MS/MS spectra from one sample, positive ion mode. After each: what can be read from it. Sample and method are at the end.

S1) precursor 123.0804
# High (> 50 %)
79.018 [C5H3O+]
# Mid (10–50 %)
70.013	88.023
# Low (≤ 10 %)
123.080 [C8H11O+ precursor]
Likely formula C8H10O ([M+H]+, ion C8H11O+). RT = 6.5 min.
Candidates for C8H10O [M+H]+, with the chance of each: 4-Methylbenzyl alcohol, Cc1ccc(CO)cc1: 26%; none of these: 74%

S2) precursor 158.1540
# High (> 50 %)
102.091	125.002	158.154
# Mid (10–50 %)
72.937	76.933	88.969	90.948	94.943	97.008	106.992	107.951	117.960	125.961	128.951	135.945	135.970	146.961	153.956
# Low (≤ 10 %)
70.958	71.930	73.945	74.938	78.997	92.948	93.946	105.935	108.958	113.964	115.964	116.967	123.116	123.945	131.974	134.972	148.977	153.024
Ion formula probably C9H20NO+. Much of the strong signal is not assigned to this ion. RT = 6.7 min

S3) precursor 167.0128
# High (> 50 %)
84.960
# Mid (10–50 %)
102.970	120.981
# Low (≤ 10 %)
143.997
Reads as inorganic or metal-containing ion. RT = 6.8 min

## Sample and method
Mass spectrometer: Q Exactive
Material: leucinostatin A and B authentic standard
Method: Q Exactive, Scherzo column
Run type: standard
Study: Fungal symbiont annotation validation
